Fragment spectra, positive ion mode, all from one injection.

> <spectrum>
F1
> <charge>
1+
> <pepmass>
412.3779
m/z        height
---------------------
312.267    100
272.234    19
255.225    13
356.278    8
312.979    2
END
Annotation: Ion formula C25H50NO3+; adduct and structure open. Class: Fatty Acyls. A better scan would help confirm this. Estimated probability 0.96. tR 769 s.

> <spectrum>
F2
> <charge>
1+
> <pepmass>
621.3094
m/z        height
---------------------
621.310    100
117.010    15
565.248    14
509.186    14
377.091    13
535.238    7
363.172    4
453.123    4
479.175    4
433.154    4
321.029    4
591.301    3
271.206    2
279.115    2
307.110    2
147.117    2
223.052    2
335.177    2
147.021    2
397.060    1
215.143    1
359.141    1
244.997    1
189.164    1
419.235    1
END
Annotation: Ion C33H51O7P2+, likely [M+H]+ of C33H50O7P2; structure open. A better scan would help confirm this. Estimated probability 0.74. tR 776 s.
Ranked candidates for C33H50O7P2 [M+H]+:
  CC(C)(C)c1ccc(OP2OCC3(CO2)COP(=O)(Oc2ccc(C(C)(C)C)cc2C(C)(C)C)OC3)c(C(C)(C)C)c1, p=0.26
  CC(C)(C)c1ccc(OP2(=O)OCC3(CO2)COP(=O)(c2ccc(C(C)(C)C)cc2C(C)(C)C)OC3)c(C(C)(C)C)c1 (in silico), p=0.03
  not listed, p=0.71
Peak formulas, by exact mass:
  m/z 621.310 C33H51O7P2+ precursor
  m/z 591.301 C32H49O6P2+ (loss of CH2O)
  m/z 565.248 C29H43O7P2+ (loss of C4H8)
  m/z 535.238 C28H41O6P2+ (loss of C5H10O)
  m/z 509.186 C25H35O7P2+ (loss of C8H16)
  m/z 479.175 C24H33O6P2+ (loss of C9H18O)
  m/z 453.123 C21H27O7P2+ (loss of C12H24)
  m/z 433.154 C19H31O7P2+ (loss of C14H20)
  m/z 397.060 C17H19O7P2+
  m/z 377.091 C15H23O7P2+
  m/z 363.172 C20H28O4P+
  m/z 359.141 C20H24O4P+
  m/z 335.177 C19H28O3P+
  m/z 321.029 C11H15O7P2+
  m/z 307.110 C16H20O4P+
  m/z 279.115 C15H20O3P+
  m/z 271.206 C19H27O+
  m/z 244.997 C5H11O7P2+
  m/z 223.052 C11H12O3P+
  m/z 215.143 C15H19O+
  m/z 189.164 C14H21+
  m/z 147.117 C11H15+
  m/z 147.021 C5H8O3P+

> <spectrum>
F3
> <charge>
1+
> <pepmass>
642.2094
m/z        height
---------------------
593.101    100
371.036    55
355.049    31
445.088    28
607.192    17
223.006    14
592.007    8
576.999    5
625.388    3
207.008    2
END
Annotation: Likely siloxane background ion. A better scan would help confirm this. Estimated probability 0.93. tR 788 s.

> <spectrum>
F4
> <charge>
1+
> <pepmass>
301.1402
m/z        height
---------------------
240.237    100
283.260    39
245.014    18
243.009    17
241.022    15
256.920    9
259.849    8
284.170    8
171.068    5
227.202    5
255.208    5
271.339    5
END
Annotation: Ion formula C16H22NaO4+; adduct and structure open. This ion alone may not settle the call. tR 795 s.

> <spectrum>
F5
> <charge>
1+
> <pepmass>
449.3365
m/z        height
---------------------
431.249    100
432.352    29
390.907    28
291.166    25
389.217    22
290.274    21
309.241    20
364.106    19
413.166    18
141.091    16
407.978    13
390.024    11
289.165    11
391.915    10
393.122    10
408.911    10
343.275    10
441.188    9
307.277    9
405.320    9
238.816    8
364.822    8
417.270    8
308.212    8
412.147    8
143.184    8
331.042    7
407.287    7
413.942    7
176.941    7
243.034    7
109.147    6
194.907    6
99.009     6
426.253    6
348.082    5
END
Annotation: Ion formula C26H45N2O4+; adduct and structure open. A better scan would help confirm this. Some main peaks are unassigned, so the spectrum may be mixed. tR 802 s.

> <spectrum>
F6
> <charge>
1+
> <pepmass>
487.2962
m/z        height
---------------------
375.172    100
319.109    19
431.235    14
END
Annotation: [M+H]+ of C29H43O4P; best candidate, uncertain: CC(C)(C)c1cc2c(c(C(C)(C)C)c1)OP(=O)(O)Oc1c(cc(C(C)(C)C)cc1C(C)(C)C)C2. Class: Organic phosphoric acids and derivatives. Estimated probability 0.54. tR 814 s.
Ranked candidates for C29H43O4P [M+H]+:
  CC(C)(C)c1cc2c(c(C(C)(C)C)c1)OP(=O)(O)Oc1c(cc(C(C)(C)C)cc1C(C)(C)C)C2, p=0.54
  CC(C)(C)c1ccc2c(C(C)(C)C)c1Cc1c(C(C)(C)C)ccc(c1C(C)(C)C)OP(=O)(O)O2, p=0.04
  COP1(=O)Oc2c(cc(C(C)(C)C)cc2C(C)(C)C)-c2cc(C(C)(C)C)cc(C(C)(C)C)c2O1, p=0.04
  CC(C)(C)c1cc2c(c(C(C)(C)C)c1)Cc1c(cc(C(C)(C)C)cc1C(C)(C)C)OP(=O)(O)O2, p=0.04
  not listed, p=0.34
Peak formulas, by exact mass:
  m/z 431.235 C25H36O4P+ (loss of C4H8)
  m/z 375.172 C21H28O4P+ (loss of C8H16)
  m/z 319.109 C17H20O4P+ (loss of C12H24)

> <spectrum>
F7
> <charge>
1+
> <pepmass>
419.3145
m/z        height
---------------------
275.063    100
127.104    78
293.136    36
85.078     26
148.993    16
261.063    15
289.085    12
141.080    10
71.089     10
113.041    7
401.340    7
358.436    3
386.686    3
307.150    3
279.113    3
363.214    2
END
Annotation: Ion formula probably C26H43O4+. A better scan would help confirm this. Some main peaks are unassigned, so the spectrum may be mixed. tR 816 s.

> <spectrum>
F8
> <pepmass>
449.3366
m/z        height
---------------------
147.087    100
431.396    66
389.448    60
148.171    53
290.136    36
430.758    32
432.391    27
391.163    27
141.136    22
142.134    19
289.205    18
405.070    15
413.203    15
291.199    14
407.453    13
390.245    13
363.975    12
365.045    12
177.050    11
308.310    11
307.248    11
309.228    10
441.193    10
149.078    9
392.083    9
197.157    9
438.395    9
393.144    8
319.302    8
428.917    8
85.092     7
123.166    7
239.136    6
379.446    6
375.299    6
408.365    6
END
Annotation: Ion formula probably C26H45N2O4+. A better scan would help confirm this. Some main peaks are unassigned, so the spectrum may be mixed. tR 823 s.

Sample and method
Instrument: LTQ Velos ETD
Sample metadata: run type: pooled QC; method: lipidomics LC-MS/MS positive mode
Title: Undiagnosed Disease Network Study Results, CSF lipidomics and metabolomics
